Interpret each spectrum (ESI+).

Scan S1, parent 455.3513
93.0695 (2, C7H9+), 95.0838 (2, C7H11+), 109.0996 (2, C8H13+), 121.0635 (2, C8H9O+), 123.0801 (4, C8H11O+), 137.0605 (2, C8H9O2+), 149.1317 (2), 163.1480 (2, C12H19+), 177.1634 (3, C13H21+), 191.1795 (2, C14H23+), 203.1770 (2, C15H23+), 207.1727 (2, C14H23O+), 217.1934 (2, C16H25+), 419.3321 (3, C30H43O+), 437.3405 (20, C30H45O2+), 438.3435 (5), 439.3492 (5), 455.3509 (100, precursor)
-> C30H47O3+; most likely C30H46O3 as [M+H]+. No structure assigned. Estimated probability 0.78. tR 11.9 min.

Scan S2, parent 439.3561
95.0844 (3), 123.0812 (4, C8H11O+), 133.0983 (3), 137.1319 (2), 149.1343 (3), 173.1334 (3), 175.1473 (3, C13H19+), 177.1627 (5, C13H21+), 189.1590 (3), 191.1749 (3), 201.1627 (3, C15H21+), 203.1788 (2), 215.1790 (3), 219.1736 (84, C15H23O+), 220.1786 (9), 233.1877 (6, C16H25O+), 421.3459 (10, C30H45O+), 439.3557 (100, precursor)
-> C30H47O2+; most likely C30H46O2 as [M+H]+. No structure assigned. Estimated probability 0.73. tR 11.9 min.

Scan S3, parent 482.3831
81.0714 (10, C6H9+), 95.0850 (22, C7H11+), 97.1004 (11, C7H13+), 109.1006 (18, C8H13+), 119.0842 (34, C9H11+), 121.1006 (12), 123.0432 (16, C7H7O2+), 131.0855 (13, C10H11+), 135.1185 (10), 145.1013 (18, C11H13+), 147.0800 (79, C10H11O+), 165.0896 (32, C10H13O2+), 189.1617 (10, C14H21+), 215.1795 (14, C16H23+), 385.3465 (27, C27H45O+), 413.3410 (100), 414.3483 (11), 423.3622 (44)
-> C28H52NO5+; most likely C28H48O5 as [M+NH4]+. No structure assigned. Estimated probability 0.80. tR 11.9 min.

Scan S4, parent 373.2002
97.0988 (5), 109.0990 (6), 123.0423 (7, C7H7O2+), 123.0804 (8, C8H11O+), 149.0976 (7, C10H13O+), 189.1275 (6, C13H17O+), 199.1083 (9), 217.1210 (33, C14H17O2+), 225.1256 (5, C16H17O+), 253.1210 (8, C17H17O2+), 267.1725 (11, C19H23O+), 295.1679 (36, C20H23O2+), 313.1785 (100, C20H25O3+), 313.2186 (6), 314.1817 (15), 355.1852 (9), 355.3211 (15), 356.3246 (9)
-> C22H29O5+; most likely C22H28O5 as [M+H]+. No structure assigned. Estimated probability 0.81. tR 11.9 min.

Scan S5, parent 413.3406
93.0695 (5, C7H9+), 95.0846 (11, C7H11+), 109.1039 (6), 119.0845 (6, C9H11+), 121.0983 (5), 147.0793 (15, C10H11O+), 149.1316 (5), 151.1089 (4), 163.1444 (6), 171.1153 (4, C13H15+), 189.1618 (4, C14H21+), 273.2529 (4), 367.3361 (8, C27H43+), 377.3231 (8, C28H41+), 385.3399 (26), 395.3299 (25, C28H43O+), 396.3354 (8), 413.3393 (100, precursor)
-> Ion formula probably C28H45O2+. Possibly formed in the source. Estimated probability 0.80. tR 11.9 min.

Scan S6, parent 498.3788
81.0702 (26, C6H9+), 85.0284 (22, C4H5O2+), 95.0487 (25, C6H7O+), 95.0850 (61, C7H11+), 105.0326 (25, C7H5O+), 107.0848 (36, C8H11+), 109.1006 (37, C8H13+), 111.0433 (19, C6H7O2+), 117.0697 (28, C9H9+), 119.0846 (19, C9H11+), 123.0439 (74, C7H7O2+), 123.0788 (16, C8H11O+), 123.1165 (22, C9H15+), 135.0798 (100, C9H11O+), 147.0793 (24, C10H11O+), 163.0744 (46, C10H11O2+), 181.0849 (46, C10H13O3+), 413.3399 (27)
-> Ion formula probably C28H52NO6+. Estimated probability 0.50. tR 12.0 min.

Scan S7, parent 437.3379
95.0847 (11, C7H11+), 121.0994 (7), 123.0797 (41, C8H11O+), 123.1141 (6), 135.1169 (4, C10H15+), 137.1313 (4, C10H17+), 147.1162 (4, C11H15+), 149.1332 (4), 175.1089 (4), 193.1231 (6, C12H17O2+), 205.1952 (7, C15H25+), 231.1343 (6), 311.2753 (16, C23H35+), 323.2693 (4, C24H35+), 324.2807 (6), 403.3192 (10), 419.3301 (16, C30H43O+), 437.3401 (100, precursor)
-> Ion formula C30H45O2+; adduct and structure open. This scan alone may not settle the call. Estimated probability 0.96. tR 12.0 min.
Structure candidates for C30H44O2 [M+H]+, most likely first: CC1(C)CCC2(C)CCC3(C)C4CC=C5C(=CC(=O)C(=O)C5(C)C)C4(C)CCC3(C)C2C1, p=0.07 | CC1(C)CCC2(C)CCC3(C)C(CC=C4C5(C)C=CC(=O)C(C)(C=O)C5CCC43C)C2C1, p=0.03 | not listed, p=0.90

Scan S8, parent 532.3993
109.1006 (20, C8H13+), 121.1000 (29), 135.1164 (19, C10H15+), 173.1308 (21, C13H17+), 175.1466 (21, C13H19+), 243.1753 (18, C17H23O+), 255.2071 (19), 291.1995 (20), 361.2876 (18), 379.3000 (35), 421.3178 (31), 437.3403 (27, C30H45O2+), 439.3188 (59, C29H43O3+), 455.3519 (24, C30H47O3+), 463.3552 (24), 481.3661 (100), 482.3704 (19), 497.3610 (48, C32H49O4+)
-> Ion formula C32H54NO5+; adduct and structure open. Estimated probability 0.91. tR 12.0 min.

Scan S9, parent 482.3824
95.0846 (10, C7H11+), 109.0997 (8, C8H13+), 119.0851 (27, C9H11+), 121.1003 (10), 145.1010 (7, C11H13+), 147.0800 (100, C10H11O+), 147.1169 (6, C11H15+), 149.0954 (16, C10H13O+), 165.0900 (27, C10H13O2+), 173.1318 (7, C13H17+), 175.1478 (7, C13H19+), 215.1780 (7, C16H23+), 261.1842 (6, C17H25O2+), 315.2298 (7), 367.3337 (6, C27H43+), 385.3459 (26, C27H45O+), 413.3404 (94), 414.3421 (20)
-> C28H52NO5+; most likely C28H48O5 as [M+NH4]+. No structure assigned. Estimated probability 0.81. tR 12.1 min.

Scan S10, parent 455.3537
95.0851 (21, C7H11+), 97.1001 (7, C7H13+), 109.0996 (14, C8H13+), 123.0790 (32, C8H11O+), 123.1160 (8, C9H15+), 137.0582 (33, C8H9O2+), 137.1299 (8), 155.0687 (13, C8H11O3+), 191.1787 (8, C14H23+), 249.2538 (9), 403.3195 (14, C26H43O3+), 404.3263 (11), 423.3625 (10), 436.3326 (10), 437.3391 (47, C30H45O2+), 438.3416 (13), 439.3563 (8), 455.3481 (100, precursor)
-> Ion formula probably C30H47O3+. Estimated probability 0.81. tR 12.1 min.

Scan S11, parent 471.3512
95.0847 (27, C7H11+), 107.0865 (7, C8H11+), 121.1013 (9), 123.0802 (44, C8H11O+), 135.1158 (6, C10H15+), 137.1326 (9, C10H17+), 141.0913 (12, C8H13O2+), 149.1341 (10), 155.0707 (10, C8H11O3+), 163.1500 (7), 435.3228 (7, C30H43O2+), 435.3640 (8), 437.3393 (32), 452.3187 (7), 453.3370 (58, C30H45O3+), 454.3387 (20), 455.3516 (51), 471.3480 (100, precursor)
-> Ion formula probably C30H47O4+. Estimated probability 0.57. tR 12.1 min.

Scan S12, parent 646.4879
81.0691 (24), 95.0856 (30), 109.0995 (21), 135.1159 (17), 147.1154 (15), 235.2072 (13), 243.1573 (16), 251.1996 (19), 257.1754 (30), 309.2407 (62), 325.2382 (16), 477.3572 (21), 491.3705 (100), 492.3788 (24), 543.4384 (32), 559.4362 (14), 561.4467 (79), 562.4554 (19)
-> Candidate ion formulas, none certain: C35H69NO7P+, score 0.09. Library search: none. tR 12.1 min.

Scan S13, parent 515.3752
95.0832 (26), 121.0992 (22), 151.0759 (23, C9H11O2+), 161.1327 (23), 189.1655 (32, C14H21+), 243.1211 (41, C12H19O5+), 313.2759 (24, C19H37O3+), 421.3466 (26, C30H45O+), 437.3415 (54, C30H45O2+), 438.3445 (24), 439.3489 (33), 455.3468 (45, C30H47O3+), 463.3484 (25), 481.3586 (78), 497.3591 (49, C32H49O4+), 498.3616 (32), 499.3709 (34), 515.3710 (100, precursor)
-> Ion formula probably C32H51O5+. This scan alone may not settle the call. Estimated probability 0.88. tR 12.2 min.

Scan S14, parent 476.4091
95.0842 (7, C7H11+), 109.1012 (9, C8H13+), 121.1001 (7), 123.1168 (5, C9H15+), 137.1315 (16, C10H17+), 149.1300 (10), 151.1478 (6, C11H19+), 189.1644 (7, C14H21+), 191.1796 (14, C14H23+), 203.1782 (6, C15H23+), 205.1929 (6, C15H25+), 411.3626 (5, C29H47O+), 423.3653 (9, C30H47O+), 440.3555 (7), 441.3716 (100, C30H49O2+), 442.3776 (16), 458.3741 (9), 459.3699 (18)
-> C30H54NO3+; most likely C30H50O3 as [M+NH4]+. No structure assigned. Estimated probability 0.87. tR 12.2 min.

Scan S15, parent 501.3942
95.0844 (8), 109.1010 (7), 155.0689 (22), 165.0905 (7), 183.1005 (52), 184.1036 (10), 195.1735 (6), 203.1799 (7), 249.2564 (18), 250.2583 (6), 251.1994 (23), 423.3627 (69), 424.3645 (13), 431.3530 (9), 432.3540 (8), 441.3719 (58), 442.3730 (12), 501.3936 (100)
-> Ion formula probably C28H54NO6+. The selected precursor is its M+1 isotope peak. tR 12.2 min.

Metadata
Organism or sample type: Euphorbia milii
Acquired on: Maxis II q-TOF
Preparation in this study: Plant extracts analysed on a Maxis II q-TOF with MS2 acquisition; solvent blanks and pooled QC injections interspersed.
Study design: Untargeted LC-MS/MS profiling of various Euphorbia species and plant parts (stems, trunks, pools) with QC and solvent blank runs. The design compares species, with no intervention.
Title: Various plant parts
